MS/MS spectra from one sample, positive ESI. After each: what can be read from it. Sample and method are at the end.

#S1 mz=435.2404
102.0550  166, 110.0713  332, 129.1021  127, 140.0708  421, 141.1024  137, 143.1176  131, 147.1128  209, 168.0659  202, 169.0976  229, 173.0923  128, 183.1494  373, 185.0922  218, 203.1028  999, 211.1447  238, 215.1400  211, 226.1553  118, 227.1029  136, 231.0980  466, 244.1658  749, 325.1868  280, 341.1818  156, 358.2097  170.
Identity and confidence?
Likely magnesium adduct ion: MgC15H38N3O8Na+. (p = 0.59). Retention time: 3.3 min.

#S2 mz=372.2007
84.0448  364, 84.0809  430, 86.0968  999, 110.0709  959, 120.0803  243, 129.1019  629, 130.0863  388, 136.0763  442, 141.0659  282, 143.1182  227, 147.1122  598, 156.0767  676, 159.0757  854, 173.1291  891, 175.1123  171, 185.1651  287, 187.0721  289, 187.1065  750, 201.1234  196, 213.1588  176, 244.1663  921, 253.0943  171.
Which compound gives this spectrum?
By mass alone: 173.1291 C8H17N2O2+, 156.0767 C6H10N3O2+, 147.1122 C6H15N2O2+, 143.1182 C7H15N2O+, 141.0659 C6H9N2O2+, 136.0763 C8H10NO+, 130.0863 C6H12NO2+, 120.0803 C8H10N+, 110.0709 C5H8N3+, 86.0968 C5H12N+, 84.0809 C5H10N+, 84.0448 C4H6NO+. Retention time: 3.3 min.

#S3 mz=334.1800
84.0453  75 C4H6NO+, 84.0811  65 C5H10N+, 86.0965  413 C5H12N+, 91.0547  75 C7H7+, 102.0539  64, 104.0525  269 C4H10NS+, 110.0717  324 C5H8N3+, 120.0807  103 C8H10N+, 124.0863  94 C6H10N3+, 124.1129  72 C8H14N+, 129.1020  121 C6H13N2O+, 136.0752  286 C8H10NO+ (loss of C6H18N2O3S), 146.0593  71 C9H8NO+ (loss of C5H20N2O3S), 156.0776  71 C6H10N3O2+ (loss of C8H18O2S), 169.1330  87 C9H17N2O+ (loss of C5H11NO3S), 170.0923  76 C7H12N3O2+ (loss of C7H16O2S), 172.1155  999 C9H18NS+ (loss of C5H10N2O4), 173.1235  162, 174.1113  76, 203.1368  75, 217.1366  639 C10H21N2OS+ (loss of C4H7NO3), 253.1679  135 C14H23NO3+•.
Best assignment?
Likely formula C14H27N3O4S ([M+H]+, ion C14H28N3O4S+). A better scan would help confirm this. (p = 0.87). Retention time: 3.3 min.
Candidates for C14H27N3O4S [M+H]+, with the chance of each: 26% Ala-Ile-Met, CCC(C)C(NC(=O)C(C)N)C(=O)NC(CCSC)C(=O)O | 7% Ala-Leu-Met, CSCCC(NC(=O)C(CC(C)C)NC(=O)C(C)N)C(=O)O | 67% not listed

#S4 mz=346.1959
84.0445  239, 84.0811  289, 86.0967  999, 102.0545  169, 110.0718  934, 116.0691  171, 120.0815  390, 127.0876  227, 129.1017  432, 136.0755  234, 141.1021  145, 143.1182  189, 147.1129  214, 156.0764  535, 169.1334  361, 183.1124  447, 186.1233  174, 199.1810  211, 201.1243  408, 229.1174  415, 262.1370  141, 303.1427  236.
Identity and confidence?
By mass alone: 156.0764 C6H10N3O2+, 147.1129 C6H15N2O2+, 143.1182 C7H15N2O+, 141.1021 C7H13N2O+, 120.0815 C8H10N+, 102.0545 C4H8NO2+, 86.0967 C5H12N+, 84.0811 C5H10N+, 84.0445 C4H6NO+. Retention time: 3.3 min.

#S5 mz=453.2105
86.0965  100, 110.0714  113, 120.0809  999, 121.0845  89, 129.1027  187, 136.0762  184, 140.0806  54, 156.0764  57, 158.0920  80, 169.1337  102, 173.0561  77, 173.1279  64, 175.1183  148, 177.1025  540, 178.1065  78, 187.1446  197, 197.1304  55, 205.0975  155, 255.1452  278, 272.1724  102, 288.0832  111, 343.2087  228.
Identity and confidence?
By mass alone: 173.0561 C6H9N2O4+, 169.1337 C9H17N2O+, 158.0920 C6H12N3O2+, 156.0764 C6H10N3O2+, 136.0762 C8H10NO+, 129.1027 C6H13N2O+, 120.0809 C8H10N+, 110.0714 C5H8N3+, 86.0965 C5H12N+. Retention time: 3.3 min.

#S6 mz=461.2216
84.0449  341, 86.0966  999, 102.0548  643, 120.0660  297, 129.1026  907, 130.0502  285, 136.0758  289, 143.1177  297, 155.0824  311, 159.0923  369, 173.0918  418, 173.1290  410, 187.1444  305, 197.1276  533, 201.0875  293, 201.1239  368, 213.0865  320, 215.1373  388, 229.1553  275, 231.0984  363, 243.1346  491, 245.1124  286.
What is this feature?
By mass alone: 173.1290 C8H17N2O2+, 173.0918 C7H13N2O3+, 159.0923 C10H11N2+, 136.0758 C8H10NO+, 130.0502 C5H8NO3+, 129.1026 C6H13N2O+, 120.0660 C4H10NO3+, 102.0548 C4H8NO2+, 86.0966 C5H12N+, 84.0449 C4H6NO+. Retention time: 3.3 min.

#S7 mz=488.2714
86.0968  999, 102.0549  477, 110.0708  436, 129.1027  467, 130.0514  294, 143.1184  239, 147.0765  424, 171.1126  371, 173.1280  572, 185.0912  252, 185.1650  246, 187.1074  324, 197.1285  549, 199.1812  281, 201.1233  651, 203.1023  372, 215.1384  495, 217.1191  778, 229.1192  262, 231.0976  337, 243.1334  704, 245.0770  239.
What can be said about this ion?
By mass alone: 147.0765 C5H11N2O3+, 143.1184 C7H15N2O+, 129.1027 C6H13N2O+, 110.0708 C5H8N3+, 102.0549 C4H8NO2+, 86.0968 C5H12N+. Retention time: 3.3 min.

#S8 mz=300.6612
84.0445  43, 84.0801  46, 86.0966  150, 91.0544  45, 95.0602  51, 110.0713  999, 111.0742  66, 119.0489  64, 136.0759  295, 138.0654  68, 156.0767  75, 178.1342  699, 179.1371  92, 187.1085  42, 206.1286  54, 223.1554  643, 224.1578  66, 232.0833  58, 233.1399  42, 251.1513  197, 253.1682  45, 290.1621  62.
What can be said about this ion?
By mass alone: 95.0602 C5H7N2+, 86.0966 C5H12N+. Retention time: 3.3 min.

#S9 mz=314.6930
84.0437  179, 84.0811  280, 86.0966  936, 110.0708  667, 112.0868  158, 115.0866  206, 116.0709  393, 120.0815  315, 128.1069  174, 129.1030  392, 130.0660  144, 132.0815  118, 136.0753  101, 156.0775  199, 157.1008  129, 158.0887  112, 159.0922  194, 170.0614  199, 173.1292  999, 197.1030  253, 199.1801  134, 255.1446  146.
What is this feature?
By mass alone: 112.0868 C5H10N3+, 110.0708 C5H8N3+, 86.0966 C5H12N+, 84.0811 C5H10N+. Retention time: 3.3 min.

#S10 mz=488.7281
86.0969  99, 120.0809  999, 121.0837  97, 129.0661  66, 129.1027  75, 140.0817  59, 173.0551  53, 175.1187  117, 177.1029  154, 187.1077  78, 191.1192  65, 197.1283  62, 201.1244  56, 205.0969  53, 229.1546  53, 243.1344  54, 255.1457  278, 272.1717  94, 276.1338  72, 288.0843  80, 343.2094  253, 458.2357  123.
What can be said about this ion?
By mass alone: 173.0551 C6H9N2O4+, 140.0817 C6H10N3O+, 129.1027 C6H13N2O+, 129.0661 C5H9N2O2+, 120.0809 C8H10N+, 86.0969 C5H12N+. Retention time: 3.3 min.

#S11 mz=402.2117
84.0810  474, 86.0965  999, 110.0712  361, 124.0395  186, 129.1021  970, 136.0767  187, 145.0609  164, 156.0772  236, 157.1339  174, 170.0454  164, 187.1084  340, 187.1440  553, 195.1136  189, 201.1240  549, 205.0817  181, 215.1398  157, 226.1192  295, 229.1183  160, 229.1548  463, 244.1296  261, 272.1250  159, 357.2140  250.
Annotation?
By mass alone: 157.1339 C8H17N2O+, 145.0609 C5H9N2O3+, 129.1021 C6H13N2O+, 124.0395 C6H6NO2+, 110.0712 C5H8N3+, 86.0965 C5H12N+, 84.0810 C5H10N+. Retention time: 3.4 min.

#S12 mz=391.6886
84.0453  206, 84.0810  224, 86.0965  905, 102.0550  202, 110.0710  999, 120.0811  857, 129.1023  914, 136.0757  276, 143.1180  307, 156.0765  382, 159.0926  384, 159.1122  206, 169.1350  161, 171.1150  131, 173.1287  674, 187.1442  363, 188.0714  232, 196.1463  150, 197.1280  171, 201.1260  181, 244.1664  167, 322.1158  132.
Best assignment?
By mass alone: 173.1287 C8H17N2O2+, 156.0765 C6H10N3O2+, 143.1180 C7H15N2O+, 136.0757 C8H10NO+, 129.1023 C6H13N2O+, 120.0811 C8H10N+, 110.0710 C5H8N3+, 102.0550 C4H8NO2+, 86.0965 C5H12N+, 84.0810 C5H10N+. Retention time: 3.4 min.

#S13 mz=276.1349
84.0800  35, 86.0961  28, 110.0708  100 C5H8N3+ (loss of C9H10O3), 118.0647  88 C8H8N+ (loss of C6H10N2O3), 120.0820  66, 129.1034  39, 130.0648  56 C9H8N+ (loss of C5H10N2O3), 132.0809  76 C9H10N+ (loss of C5H8N2O3), 136.0759  21, 142.0654  35, 143.0717  26, 144.0804  161 C10H10N+ (loss of C4H8N2O3), 145.0833  25, 146.0601  590 C9H8NO+ (loss of C5H10N2O2), 147.0629  86, 156.0778  51 C6H10N3O2+ (loss of C8H8O), 159.0916  145 C10H11N2+ (loss of C4H7NO3), 170.0603  94 C11H8NO+ (loss of C3H10N2O2), 188.0709  999 C11H10NO2+ (loss of C3H8N2O), 189.0743  98, 205.0973  37.
What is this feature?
[M+H]+ of C14H17N3O3; probably Alanyl-tryptophan, CC(N)C(=O)NC(Cc1c[nH]c2ccccc12)C(=O)O or a near isomer. (p = 0.70). Retention time: 3.4 min.
Candidates for C14H17N3O3 [M+H]+, with the chance of each: 70% Alanyl-tryptophan, CC(N)C(=O)NC(Cc1c[nH]c2ccccc12)C(=O)O | 30% not listed

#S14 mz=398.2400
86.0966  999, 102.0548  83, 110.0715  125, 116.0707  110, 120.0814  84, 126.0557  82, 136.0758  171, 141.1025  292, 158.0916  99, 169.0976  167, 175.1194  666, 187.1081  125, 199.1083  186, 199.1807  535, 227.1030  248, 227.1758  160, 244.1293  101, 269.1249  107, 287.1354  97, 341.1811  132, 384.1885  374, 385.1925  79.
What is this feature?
By mass alone: 169.0976 C8H13N2O2+, 141.1025 C7H13N2O+, 136.0758 C8H10NO+, 126.0557 C6H8NO2+, 120.0814 C8H10N+, 116.0707 C5H10NO2+, 110.0715 C5H8N3+, 102.0548 C4H8NO2+, 86.0966 C5H12N+. Candidate ion formulas, none certain: C18H32N5O5+ (score 0.24, explains 90%). Retention time: 3.4 min.

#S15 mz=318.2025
84.0812  127 C5H10N+, 86.0964  923 C5H12N+, 110.0713  441 C5H8N3+, 114.0914  84 C6H12NO+, 116.0714  99 C5H10NO2+, 120.0809  219 C8H10N+ (loss of C6H18N2O5), 128.1071  132 C7H14NO+ (loss of C7H14N2O4), 129.1024  205 C6H13N2O+ (loss of C8H15NO4), 130.0654  260 C9H8N+ (loss of C5H20N2O5), 130.0861  106 C6H12NO2+ (loss of C8H16N2O3), 132.0818  100 C9H10N+ (loss of C5H18N2O5), 136.0738  153, 144.0813  137 C10H10N+ (loss of C4H18N2O5), 146.0602  480 C9H8NO+ (loss of C5H20N2O4), 156.0752  100, 158.0847  86, 159.0933  255, 159.1125  550 C7H15N2O2+ (loss of C7H13NO3), 170.0600  140 C11H8NO+ (loss of C3H20N2O4), 173.1288  617 C8H17N2O2+ (loss of C6H11NO3), 188.0711  999, 205.0976  87 C11H13N2O2+ (loss of C3H15NO3).
Which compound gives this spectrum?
Likely formula C14H27N3O5 ([M+H]+, ion C14H28N3O5+). (p = 0.94). Retention time: 3.5 min.
Candidates for C14H27N3O5 [M+H]+, with the chance of each: 7% Ser-Ile-Val, CCC(C)C(NC(=O)C(N)CO)C(=O)NC(C(=O)O)C(C)C | 5% Ser-Leu-Val, CC(C)CC(NC(=O)C(N)CO)C(=O)NC(C(=O)O)C(C)C | 3% Leu-Ser-Val, CC(C)CC(N)C(=O)NC(CO)C(=O)NC(C(=O)O)C(C)C | 85% not listed

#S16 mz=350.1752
84.0447  53 C4H6NO+, 84.0807  47 C5H10N+, 86.0965  472 C5H12N+, 87.0549  46 C3H7N2O+, 87.0997  40, 102.0552  48 C4H8NO2+, 104.0534  42 C4H10NS+, 110.0711  300 C5H8N3+, 120.0809  52 C8H10N+, 128.1078  143 C7H14NO+, 129.1032  86 C6H13N2O+, 136.0752  181 C8H10NO+, 143.1185  43 C7H15N2O+, 150.0577  82 C5H12NO2S+, 156.0774  52 C6H10N3O2+ (loss of C8H18O3S), 159.0913  44 C10H11N2+ (loss of C4H17NO5S), 173.1287  999 C8H17N2O2+ (loss of C6H11NO3S), 174.1321  104, 188.0719  54, 201.1236  113 C9H17N2O3+ (loss of C5H11NO2S), 251.1510  44, 285.1186  57.
Identity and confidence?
Likely formula C14H27N3O5S ([M+H]+, ion C14H28N3O5S+). Class: Carboxylic acids and derivatives. (p = 0.97). Retention time: 3.5 min.
Candidates for C14H27N3O5S [M+H]+, with the chance of each: 6% Ser-Leu-Met, CSCCC(NC(=O)C(CC(C)C)NC(=O)C(N)CO)C(=O)O | 5% Ser-Ile-Met, CCC(C)C(NC(=O)C(N)CO)C(=O)NC(CCSC)C(=O)O | 89% not listed

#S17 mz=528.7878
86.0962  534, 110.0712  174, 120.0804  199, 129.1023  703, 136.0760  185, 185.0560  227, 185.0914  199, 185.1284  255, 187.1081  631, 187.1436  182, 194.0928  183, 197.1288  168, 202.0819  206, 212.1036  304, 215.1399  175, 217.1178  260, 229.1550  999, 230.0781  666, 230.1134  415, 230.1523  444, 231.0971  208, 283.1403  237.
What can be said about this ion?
By mass alone: 136.0760 C8H10NO+, 129.1023 C6H13N2O+, 120.0804 C8H10N+, 110.0712 C5H8N3+, 86.0962 C5H12N+. Retention time: 3.5 min.

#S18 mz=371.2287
84.0444  63 C4H6NO+, 84.0814  79 C5H10N+, 86.0968  288 C5H12N+, 102.0560  51 C4H8NO2+, 110.0714  376 C5H8N3+, 116.0700  109 C5H10NO2+, 120.0810  174 C8H10N+, 129.1021  478 C6H13N2O+, 136.0755  90 C8H10NO+, 156.0777  105 C6H10N3O2+, 157.0985  47, 157.1333  47 C8H17N2O+, 169.1335  98 C9H17N2O+, 171.1503  53, 187.1439  64 C9H19N2O2+ (loss of C8H12N2O3), 215.1392  999 C10H19N2O3+ (loss of C7H12N2O2), 216.1426  107, 223.1555  52 C11H19N4O+ (loss of C6H12O4), 231.0972  49 C9H15N2O5+ (loss of C8H16N2), 244.1667  90, 251.1505  69 C12H19N4O2+ (loss of C5H12O3), 290.1607  44.
Which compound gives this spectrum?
Likely formula C17H30N4O5 ([M+H]+, ion C17H31N4O5+). (p = 0.73). Retention time: 3.5 min.

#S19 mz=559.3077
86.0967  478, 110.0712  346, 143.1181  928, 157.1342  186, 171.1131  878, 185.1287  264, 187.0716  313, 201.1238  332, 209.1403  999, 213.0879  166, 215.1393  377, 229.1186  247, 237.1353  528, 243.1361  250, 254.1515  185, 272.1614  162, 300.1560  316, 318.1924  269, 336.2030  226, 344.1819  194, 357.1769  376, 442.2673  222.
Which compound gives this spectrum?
By mass alone: 171.1131 C8H15N2O2+, 157.1342 C8H17N2O+, 143.1181 C7H15N2O+, 110.0712 C5H8N3+, 86.0967 C5H12N+. Retention time: 3.5 min.

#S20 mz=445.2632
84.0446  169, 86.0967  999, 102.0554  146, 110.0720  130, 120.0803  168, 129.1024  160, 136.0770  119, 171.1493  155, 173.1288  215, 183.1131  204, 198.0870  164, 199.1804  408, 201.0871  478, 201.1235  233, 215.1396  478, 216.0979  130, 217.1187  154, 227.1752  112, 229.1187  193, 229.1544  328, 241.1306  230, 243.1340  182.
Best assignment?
By mass alone: 173.1288 C8H17N2O2+, 171.1493 C9H19N2O+, 129.1024 C6H13N2O+, 120.0803 C8H10N+, 102.0554 C4H8NO2+, 86.0967 C5H12N+, 84.0446 C4H6NO+. Retention time: 3.6 min.

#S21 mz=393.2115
84.0443  203 C4H6NO+, 84.0813  127 C5H10N+, 86.0966  860 C5H12N+, 102.0554  184 C4H8NO2+, 110.0713  345 C5H8N3+, 116.0709  134 C5H10NO2+, 120.0807  999 C8H10N+, 129.1021  373 C6H13N2O+, 136.0756  553 C8H10NO+, 150.0581  177, 156.0770  250 C6H10N3O2+, 159.0918  151 C10H11N2+, 167.0816  157 C8H11N2O2+, 175.1190  224 C6H15N4O2+, 183.1483  162 C10H19N2O+, 187.1446  205 C9H19N2O2+, 188.0707  229 C11H10NO2+, 197.1288  142 C10H17N2O2+ (loss of C7H13N2NaO3), 213.0882  121 C12H14NaO2+ (loss of C5H16N4O3), 215.1397  295 C10H19N2O3+ (loss of C7H11N2NaO2), 253.1293  119 C11H17N4O3+ (loss of C6H13NaO2), 261.0907  129.
Annotation?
Best ion formula, uncertain: C17H30N4NaO5+. Another ion of the same compound would help confirm this. (p = 0.76). Retention time: 3.6 min.

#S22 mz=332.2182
84.0448  172 C4H6NO+, 84.0812  160 C5H10N+, 86.0966  999 C5H12N+, 110.0712  577 C5H8N3+, 116.0711  134 C5H10NO2+, 118.0876  122, 120.0816  384 C8H10N+, 127.0867  100 C6H11N2O+, 128.1066  122 C7H14NO+, 129.1033  296 C6H13N2O+, 136.0767  171 C8H10NO+ (loss of C7H20N2O4), 150.0567  145, 155.1166  107, 156.0773  183 C6H10N3O2+ (loss of C9H20O3), 157.1331  350 C8H17N2O+ (loss of C7H13NO4), 169.1347  132, 173.1277  513 C8H17N2O2+ (loss of C7H13NO3), 187.1442  212 C9H19N2O2+ (loss of C6H11NO3), 201.1227  132 C9H17N2O3+ (loss of C6H13NO2), 209.1403  136 C12H19NO2+•, 219.1356  215, 237.1326  172.
Annotation?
Best ion formula, uncertain: C15H30N3O5+. (p = 0.54). Retention time: 3.6 min.
Candidates for C15H29N3O5 [M+H]+, with the chance of each: 10% Ser-Ile-Ile, CCC(C)C(NC(=O)C(NC(=O)C(N)CO)C(C)CC)C(=O)O | 8% Ile-Ser-Ile, CCC(C)C(N)C(=O)NC(CO)C(=O)NC(C(=O)O)C(C)CC | 6% Leu-Thr-Val, CC(C)CC(N)C(=O)NC(C(=O)NC(C(=O)O)C(C)C)C(C)O | 76% not listed

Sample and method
Species: Kyphosus
Mass spectrometer: maXis
Material: gut digesta
Extract: 50% MeOH/H2O
Method: polar C18, ESI positive, DDA, maXis HD
Gut section: midgut 3
Project: Fishgut Samples from Kona June 2019
